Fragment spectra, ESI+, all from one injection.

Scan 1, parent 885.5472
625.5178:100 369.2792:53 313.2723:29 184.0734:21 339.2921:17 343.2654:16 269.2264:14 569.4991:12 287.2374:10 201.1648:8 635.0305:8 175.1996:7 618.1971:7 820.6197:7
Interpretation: C47H82O13P+; most likely C47H81O13P as [M+H]+. No structure assigned. This scan alone may not settle the call. (p = 0.72). Observed at 2703 s.
Peak formulas, by exact mass: 184.0734 = C9H12O4+•; 269.2264 = C20H29+; 287.2374 = C20H31O+; 313.2723 = C19H37O3+; 369.2792 = C25H37O2+

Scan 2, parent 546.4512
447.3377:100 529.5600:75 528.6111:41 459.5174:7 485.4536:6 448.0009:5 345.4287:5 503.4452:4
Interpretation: Tentative composition C34H60NO4+. This scan alone may not settle the call. Observed at 2706 s.

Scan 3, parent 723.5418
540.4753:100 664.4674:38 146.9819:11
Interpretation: Tentatively the lipid SM 34:2;O2 (C39H77N2O6P, [M+Na]+). (p = 0.55). Observed at 2752 s.
Peak formulas, by exact mass: 146.9819 = C2H5NaO4P+; 664.4674 = C36H68NNaO6P+ loss of C3H9N

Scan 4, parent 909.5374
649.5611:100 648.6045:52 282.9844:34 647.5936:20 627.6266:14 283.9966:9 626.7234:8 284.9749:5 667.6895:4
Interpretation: Likely the lipid PI 38:5 (C47H81O13P, [M+Na]+). What was isolated is the M+2 isotope of that ion. (p = 0.83). Observed at 2724 s.

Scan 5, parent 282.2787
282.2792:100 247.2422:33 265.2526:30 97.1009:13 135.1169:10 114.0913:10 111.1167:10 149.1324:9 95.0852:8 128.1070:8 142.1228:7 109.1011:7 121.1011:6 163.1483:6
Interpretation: Tentatively the lipid FA 18:1 amide (C18H35NO, [M+H]+). (p = 0.61). Observed at 2720 s.
Peak formulas, by exact mass: 95.0852 = C7H11+ loss of C11H25NO; 97.1009 = C7H13+ loss of C11H23NO; 109.1011 = C8H13+ loss of C10H23NO; 111.1167 = C8H15+ loss of C10H21NO; 114.0913 = C6H12NO+ loss of C12H24; 121.1011 = C9H13+ loss of C9H23NO; 128.1070 = C7H14NO+ loss of C11H22; 135.1169 = C10H15+ loss of C8H21NO; 142.1228 = C8H16NO+ loss of C10H20; 149.1324 = C11H17+ loss of C7H19NO; 247.2422 = C18H31+ loss of H2O + NH3; 265.2526 = C18H33O+ loss of NH3; 282.2792 = C18H36NO+ precursor

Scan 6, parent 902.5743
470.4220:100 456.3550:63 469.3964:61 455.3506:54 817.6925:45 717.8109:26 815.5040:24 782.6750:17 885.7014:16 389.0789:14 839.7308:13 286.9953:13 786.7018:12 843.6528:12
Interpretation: Tentative composition C47H85NO13P+. (p = 0.53). Observed at 2760 s.
Peak formulas, by exact mass: 286.9953 = C10H8O8P+; 389.0789 = C19H18O7P+; 470.4220 = C28H56NO4+; 815.5040 = C43H76O12P+ loss of C4H9NO

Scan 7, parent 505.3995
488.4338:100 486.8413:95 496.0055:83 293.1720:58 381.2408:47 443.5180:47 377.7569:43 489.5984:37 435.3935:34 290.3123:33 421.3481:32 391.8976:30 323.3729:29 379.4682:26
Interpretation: Tentative composition C30H53N2O4+. This scan alone may not settle the call. Some main peaks are unassigned, so the spectrum may be mixed. Observed at 2726 s.

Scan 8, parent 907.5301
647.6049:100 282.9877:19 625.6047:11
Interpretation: The ion is C47H81NaO13P+. This scan alone may not settle the call. Observed at 2762 s.

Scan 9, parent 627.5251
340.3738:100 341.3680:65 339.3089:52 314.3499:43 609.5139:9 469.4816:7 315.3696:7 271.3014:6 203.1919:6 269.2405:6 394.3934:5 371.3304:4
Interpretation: Tentative composition C41H69O4+. What was isolated is the M+2 isotope of that ion. Observed at 2714 s.

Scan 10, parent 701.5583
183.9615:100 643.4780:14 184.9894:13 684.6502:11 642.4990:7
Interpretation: Tentative composition C39H78N2O6P+. This scan alone may not settle the call. Some main peaks are unassigned, so the spectrum may be mixed. Observed at 2744 s.

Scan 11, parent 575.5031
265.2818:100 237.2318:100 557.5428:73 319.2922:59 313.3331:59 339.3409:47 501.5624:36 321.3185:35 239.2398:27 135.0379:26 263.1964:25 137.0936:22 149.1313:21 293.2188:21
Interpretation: The ion is C37H67O4+. This scan alone may not settle the call. Some main peaks are unassigned, so the spectrum may be mixed. Observed at 2719 s.

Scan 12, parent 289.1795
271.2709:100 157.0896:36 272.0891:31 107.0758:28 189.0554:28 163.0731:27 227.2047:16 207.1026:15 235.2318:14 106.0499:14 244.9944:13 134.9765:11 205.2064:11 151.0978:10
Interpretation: Tentative composition C18H25O3+. Some main peaks are unassigned, so the spectrum may be mixed. Observed at 2711 s.

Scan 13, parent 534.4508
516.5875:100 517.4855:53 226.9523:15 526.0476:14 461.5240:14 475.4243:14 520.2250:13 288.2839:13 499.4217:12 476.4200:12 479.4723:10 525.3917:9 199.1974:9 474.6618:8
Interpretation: Tentative composition C33H60NO4+. This scan alone may not settle the call. Some main peaks are unassigned, so the spectrum may be mixed. Observed at 2720 s.

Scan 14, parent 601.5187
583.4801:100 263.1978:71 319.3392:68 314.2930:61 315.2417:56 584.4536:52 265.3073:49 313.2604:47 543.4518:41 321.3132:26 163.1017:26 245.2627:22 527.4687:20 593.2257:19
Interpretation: Tentative composition C39H69O4+. This scan alone may not settle the call. Some main peaks are unassigned, so the spectrum may be mixed. Observed at 2754 s.

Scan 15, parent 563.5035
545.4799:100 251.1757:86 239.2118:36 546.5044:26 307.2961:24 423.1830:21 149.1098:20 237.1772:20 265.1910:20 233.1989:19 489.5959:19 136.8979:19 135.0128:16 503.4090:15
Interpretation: The ion is C36H67O4+. This scan alone may not settle the call. Some main peaks are unassigned, so the spectrum may be mixed. Observed at 2764 s.

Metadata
Organism or sample type: Homo sapiens
MS platform: LTQ Orbitrap Velos
This injection: material: Calu-3 2B4 cells; treatment: MERS-CoV delta4b mutant infection; method: lipidomics, positive mode; time: 0 hours
Project: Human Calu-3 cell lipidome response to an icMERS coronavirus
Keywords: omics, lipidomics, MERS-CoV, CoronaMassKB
